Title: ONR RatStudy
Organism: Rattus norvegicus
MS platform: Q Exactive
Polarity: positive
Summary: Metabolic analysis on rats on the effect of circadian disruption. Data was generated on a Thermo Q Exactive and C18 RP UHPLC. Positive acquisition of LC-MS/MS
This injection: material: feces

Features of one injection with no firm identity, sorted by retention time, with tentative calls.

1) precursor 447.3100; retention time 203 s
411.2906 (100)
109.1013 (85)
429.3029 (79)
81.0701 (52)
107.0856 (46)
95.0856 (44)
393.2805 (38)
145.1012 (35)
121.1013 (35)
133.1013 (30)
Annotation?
Mass differences fit 2 H2O to 411.2906, 3 H2O to 393.2805. Low-mass fragments fit 145.1012 C11H13+, 133.1013 C10H13+, 121.1013 C9H13+, 109.1013 C8H13+, 107.0856 C8H11+, 95.0856 C7H11+, 81.0701 C6H9+.

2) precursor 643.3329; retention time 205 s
303.1696 (100) = C17H23N2O3+
180.1018 (42) = C10H14NO2+
304.1739 (24)
293.1363 (16) = C11H21N2O7+
86.0966 (15) = C5H12N+
126.0917 (15) = C7H12NO+
500.2368 (15) = C26H34N3O7+ loss of C7H13NO2
433.1982 (12) = C22H29N2O7+
70.0655 (11) = C4H8N+
400.2240 (9) = C22H30N3O4+
Which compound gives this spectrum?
C33H47N4O9+; most likely C33H46N4O9 as [M+H]+. No structure assigned. A better scan would help confirm this.

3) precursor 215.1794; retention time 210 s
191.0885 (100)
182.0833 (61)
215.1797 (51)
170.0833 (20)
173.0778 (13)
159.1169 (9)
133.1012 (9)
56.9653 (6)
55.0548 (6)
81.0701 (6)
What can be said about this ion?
Ion formula C16H23+; adduct and structure open. A better scan would help confirm this. Some main peaks are unassigned, so the spectrum may be mixed.
